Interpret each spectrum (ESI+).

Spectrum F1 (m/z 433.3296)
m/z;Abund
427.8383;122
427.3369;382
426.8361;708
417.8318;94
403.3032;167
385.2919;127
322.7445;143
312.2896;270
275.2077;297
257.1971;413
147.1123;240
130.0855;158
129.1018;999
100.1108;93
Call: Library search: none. No confident formula. Small ions: 100.1108 C6H14N+. RT 394 s.

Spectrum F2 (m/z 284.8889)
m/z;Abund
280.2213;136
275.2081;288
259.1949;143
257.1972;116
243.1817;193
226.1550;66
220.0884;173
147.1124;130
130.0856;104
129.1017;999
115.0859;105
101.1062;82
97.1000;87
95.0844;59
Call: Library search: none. No confident formula. RT 397 s.

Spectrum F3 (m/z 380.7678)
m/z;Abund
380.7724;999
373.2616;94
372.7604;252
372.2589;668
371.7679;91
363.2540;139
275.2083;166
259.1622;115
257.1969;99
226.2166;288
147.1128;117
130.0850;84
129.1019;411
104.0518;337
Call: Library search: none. No confident formula. RT 424 s.

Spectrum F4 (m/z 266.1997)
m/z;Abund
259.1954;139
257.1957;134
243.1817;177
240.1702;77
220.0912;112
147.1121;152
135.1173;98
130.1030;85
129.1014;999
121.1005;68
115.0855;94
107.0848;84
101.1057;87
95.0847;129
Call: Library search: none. No confident formula. Small ions: 101.1057 C5H13N2+. RT 398 s.

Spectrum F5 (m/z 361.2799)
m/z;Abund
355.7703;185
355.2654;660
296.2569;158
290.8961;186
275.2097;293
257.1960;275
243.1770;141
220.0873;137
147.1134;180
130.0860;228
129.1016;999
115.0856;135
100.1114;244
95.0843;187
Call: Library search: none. No confident formula. Small ions: 115.0856 C5H11N2O+, 100.1114 C6H14N+. RT 394 s.

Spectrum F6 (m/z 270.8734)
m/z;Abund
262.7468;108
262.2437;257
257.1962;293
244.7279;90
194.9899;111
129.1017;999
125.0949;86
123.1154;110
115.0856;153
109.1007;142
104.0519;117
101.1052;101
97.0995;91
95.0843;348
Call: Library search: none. No confident formula. RT 400 s.

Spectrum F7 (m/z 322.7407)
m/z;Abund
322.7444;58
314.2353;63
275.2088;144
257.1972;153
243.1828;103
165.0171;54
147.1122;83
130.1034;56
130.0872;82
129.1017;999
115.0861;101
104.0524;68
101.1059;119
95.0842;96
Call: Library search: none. No confident formula. Small ions: 115.0861 C5H11N2O+, 101.1059 C5H13N2+. RT 398 s.

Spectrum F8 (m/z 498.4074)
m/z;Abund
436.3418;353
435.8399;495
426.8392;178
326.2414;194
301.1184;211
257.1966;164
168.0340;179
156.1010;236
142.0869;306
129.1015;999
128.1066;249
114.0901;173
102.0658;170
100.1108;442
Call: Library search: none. No confident formula. Small ions: 100.1108 C6H14N+. RT 393 s.

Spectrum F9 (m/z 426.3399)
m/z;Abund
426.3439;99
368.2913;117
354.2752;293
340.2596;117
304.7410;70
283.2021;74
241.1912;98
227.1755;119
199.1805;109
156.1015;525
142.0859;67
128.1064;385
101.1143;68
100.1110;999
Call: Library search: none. No confident formula. Small ions: 100.1110 C6H14N+. RT 407 s.

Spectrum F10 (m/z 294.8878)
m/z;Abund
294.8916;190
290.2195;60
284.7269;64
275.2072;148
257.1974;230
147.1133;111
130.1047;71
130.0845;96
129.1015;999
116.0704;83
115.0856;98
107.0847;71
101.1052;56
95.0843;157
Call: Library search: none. No confident formula. RT 409 s.

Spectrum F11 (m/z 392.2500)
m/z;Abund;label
385.2924;104;
257.1976;119;
233.1646;77;C14H21N2O+ (loss of C7H13NO3)
220.0887;124;
142.0854;64;C7H12NO2+
129.1016;999;
120.0796;339;C8H10N+
115.0858;125;C5H11N2O+
114.0902;162;C6H12NO+
112.0761;106;C6H10NO+
109.1003;69;C8H13+
101.1058;64;C5H13N2+
100.1109;182;C6H14N+
95.0843;121;C7H11+
Call: Tentatively Phe-Leu-Leu, CC(C)CC(NC(=O)C(CC(C)C)NC(=O)C(N)Cc1ccccc1)C(=O)O or a related isomer (C21H33N3O4, [M+H]+). This scan alone may not settle the call. RT 416 s.
Structure candidates for C21H33N3O4 [M+H]+, most likely first: Phe-Leu-Leu, CC(C)CC(NC(=O)C(CC(C)C)NC(=O)C(N)Cc1ccccc1)C(=O)O 0.30; Phe-Leu-Ile, CCC(C)C(NC(=O)C(CC(C)C)NC(=O)C(N)Cc1ccccc1)C(=O)O 0.12; Phe-Ile-Leu, CCC(C)C(NC(=O)C(N)Cc1ccccc1)C(=O)NC(CC(C)C)C(=O)O 0.08; Phe-Ile-Ile, CCC(C)C(NC(=O)C(NC(=O)C(N)Cc1ccccc1)C(C)CC)C(=O)O 0.05; something else 0.45

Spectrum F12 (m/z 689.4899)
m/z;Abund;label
553.4147;32;
552.4119;111;
440.3309;119;
439.3283;375;
327.2468;216;
326.2441;999;
227.1757;30;
213.1596;220;C11H21N2O2+
196.1333;188;C11H18NO2+
185.1640;103;C10H21N2O+
142.0856;39;
133.0851;38;
114.0896;32;
Call: Likely formula C37H64N6O6 ([M+H]+, ion C37H65N6O6+). RT 419 s.
Structure candidates for C37H64N6O6 [M+H]+, most likely first: CNC(C(=O)NC(C(=O)N(C)C(C(=O)N(C)C(C(=O)N(C)C(C(=O)NCCc1ccc(O)cc1)C(C)C)C(C)C)C(C)C)C(C)C)C(C)C 0.08; CNC(C(=O)NC(C(=O)N(C)C(C(=O)N(C)C(C(=O)N(C)C(C(=O)NCC(O)c1ccccc1)C(C)C)C(C)C)C(C)C)C(C)C)C(C)C 0.07; CNC(C(=O)NC(C(=O)N(C)C(C(=O)N(C)C(C(=O)N(C)C(C(=O)NCCc1ccccc1O)C(C)C)C(C)C)C(C)C)C(C)C)C(C)C (in silico) 0.05; CNC(C(=O)NC(C(=O)N(C)C(C(=O)N(C)C(C(=O)N(C)C(C(=O)NCCc1cccc(O)c1)C(C)C)C(C)C)C(C)C)C(C)C)C(C)C (in silico) 0.03; something else 0.77

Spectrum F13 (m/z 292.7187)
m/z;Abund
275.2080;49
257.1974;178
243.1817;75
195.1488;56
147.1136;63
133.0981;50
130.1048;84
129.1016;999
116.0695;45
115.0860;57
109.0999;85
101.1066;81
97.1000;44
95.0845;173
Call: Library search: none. No confident formula. RT 425 s.

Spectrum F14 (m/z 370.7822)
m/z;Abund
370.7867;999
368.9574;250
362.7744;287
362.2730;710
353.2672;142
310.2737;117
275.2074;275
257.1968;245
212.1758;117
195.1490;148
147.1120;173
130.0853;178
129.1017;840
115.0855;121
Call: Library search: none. No confident formula. Small ions: 115.0855 C5H11N2O+. RT 409 s.

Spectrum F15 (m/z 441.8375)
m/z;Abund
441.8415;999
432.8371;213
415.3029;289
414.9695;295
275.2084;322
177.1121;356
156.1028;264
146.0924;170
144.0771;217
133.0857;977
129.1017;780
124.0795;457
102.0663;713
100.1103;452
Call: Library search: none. No confident formula. Small ions: 156.1028 C8H14NO2+, 100.1103 C6H14N+. RT 419 s.

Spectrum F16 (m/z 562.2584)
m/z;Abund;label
562.2633;999;C28H37N5NaO6+ (precursor)
518.2379;19;
466.2138;45;
465.2111;178;
419.2050;49;
302.1494;20;
285.1239;25;
279.1316;102;
239.1386;26;
233.1262;41;
227.0794;22;
159.0912;30;C10H11N2+
129.1026;22;
100.1107;24;C6H14N+
Call: Likely formula C28H37N5O6 ([M+Na]+, ion C28H37N5NaO6+). Another ion of the same compound would help confirm this. RT 429 s.

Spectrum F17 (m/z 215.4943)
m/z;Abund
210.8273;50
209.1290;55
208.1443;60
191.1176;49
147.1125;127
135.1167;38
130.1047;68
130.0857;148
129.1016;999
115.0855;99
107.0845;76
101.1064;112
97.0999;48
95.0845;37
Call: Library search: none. No confident formula. RT 400 s.

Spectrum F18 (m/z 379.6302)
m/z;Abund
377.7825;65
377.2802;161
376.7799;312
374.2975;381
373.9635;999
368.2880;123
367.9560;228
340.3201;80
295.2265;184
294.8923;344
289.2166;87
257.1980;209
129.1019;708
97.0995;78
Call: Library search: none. No confident formula. Small ions: 97.0995 C7H13+. RT 406 s.

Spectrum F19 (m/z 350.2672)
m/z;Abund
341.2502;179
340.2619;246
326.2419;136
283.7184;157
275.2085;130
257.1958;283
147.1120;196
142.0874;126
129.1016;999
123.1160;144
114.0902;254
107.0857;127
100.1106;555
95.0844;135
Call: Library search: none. No confident formula. Small ions: 107.0857 C8H11+, 100.1106 C6H14N+. RT 410 s.

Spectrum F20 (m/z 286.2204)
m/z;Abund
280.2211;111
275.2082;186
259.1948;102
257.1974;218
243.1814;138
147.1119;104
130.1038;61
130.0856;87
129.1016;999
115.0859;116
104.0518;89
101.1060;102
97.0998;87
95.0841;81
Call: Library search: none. No confident formula. Small ions: 115.0859 C5H11N2O+, 101.1060 C5H13N2+, 97.0998 C7H13+. RT 402 s.

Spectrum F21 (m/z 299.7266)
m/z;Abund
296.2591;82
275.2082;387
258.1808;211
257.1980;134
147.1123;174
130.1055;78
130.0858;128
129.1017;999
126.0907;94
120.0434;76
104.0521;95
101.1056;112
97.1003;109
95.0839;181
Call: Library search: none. No confident formula. Small ions: 97.1003 C7H13+. RT 425 s.

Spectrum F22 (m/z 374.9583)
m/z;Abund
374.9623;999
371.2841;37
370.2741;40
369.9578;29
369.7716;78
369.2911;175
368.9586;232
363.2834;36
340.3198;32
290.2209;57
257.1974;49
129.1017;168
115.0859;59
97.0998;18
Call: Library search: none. No confident formula. Small ions: 115.0859 C5H11N2O+, 97.0998 C7H13+. RT 412 s.

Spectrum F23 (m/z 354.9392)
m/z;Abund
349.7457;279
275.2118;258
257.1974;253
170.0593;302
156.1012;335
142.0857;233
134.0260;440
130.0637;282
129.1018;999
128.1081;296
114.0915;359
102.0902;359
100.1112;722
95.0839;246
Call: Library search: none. No confident formula. Small ions: 128.1081 C7H14NO+, 100.1112 C6H14N+. RT 408 s.

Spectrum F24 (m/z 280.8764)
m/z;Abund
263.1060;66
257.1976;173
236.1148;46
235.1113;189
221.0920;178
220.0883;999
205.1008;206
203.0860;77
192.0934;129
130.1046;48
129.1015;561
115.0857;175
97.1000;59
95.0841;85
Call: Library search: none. No confident formula. RT 416 s.

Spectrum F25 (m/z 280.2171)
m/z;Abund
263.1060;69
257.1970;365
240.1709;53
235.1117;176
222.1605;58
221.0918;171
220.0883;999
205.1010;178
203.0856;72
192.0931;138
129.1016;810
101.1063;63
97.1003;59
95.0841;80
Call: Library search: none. No confident formula. Small ions: 101.1063 C5H13N2+. RT 405 s.

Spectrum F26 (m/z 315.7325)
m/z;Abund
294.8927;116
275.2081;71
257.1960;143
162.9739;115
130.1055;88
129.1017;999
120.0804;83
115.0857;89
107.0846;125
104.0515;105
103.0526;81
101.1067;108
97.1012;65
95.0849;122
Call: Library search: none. No confident formula. Small ions: 115.0857 C5H11N2O+, 101.1067 C5H13N2+, 97.1012 C7H13+. RT 406 s.

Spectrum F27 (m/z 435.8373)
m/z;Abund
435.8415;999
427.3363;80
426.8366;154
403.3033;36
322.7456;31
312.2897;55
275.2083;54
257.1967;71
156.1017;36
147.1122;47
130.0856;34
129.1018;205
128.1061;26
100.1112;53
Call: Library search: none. No confident formula. Small ions: 100.1112 C6H14N+. RT 396 s.

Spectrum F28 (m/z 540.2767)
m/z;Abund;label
427.1978;145;
425.2188;112;
302.1501;608;
286.1266;167;
285.1235;999;
257.1286;135;
241.1185;460;
239.1391;514;
211.1441;683;C11H19N2O2+
170.0602;252;C11H8NO+
159.0918;693;C10H11N2+
130.0646;105;C9H8N+
116.0699;400;C5H10NO2+
114.0541;105;C5H8NO2+
Call: Likely formula C28H37N5O6 ([M+H]+, ion C28H38N5O6+). RT 428 s.

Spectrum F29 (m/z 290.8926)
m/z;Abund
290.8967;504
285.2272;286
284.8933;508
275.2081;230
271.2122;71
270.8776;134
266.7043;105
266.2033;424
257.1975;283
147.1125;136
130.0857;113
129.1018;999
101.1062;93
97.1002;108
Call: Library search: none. No confident formula. RT 396 s.

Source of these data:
Organism: Photorhabdus or Xenorhabdus
Instrument: impact
Preparation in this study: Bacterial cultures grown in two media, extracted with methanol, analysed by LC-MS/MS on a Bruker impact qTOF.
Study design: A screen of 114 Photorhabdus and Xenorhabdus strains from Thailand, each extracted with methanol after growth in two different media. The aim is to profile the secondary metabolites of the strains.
Extract: methanol
Material: bacterial culture extract
Method: Bruker impact qTOF LC-MS/MS
Dataset: PhotoXeno Thai screen
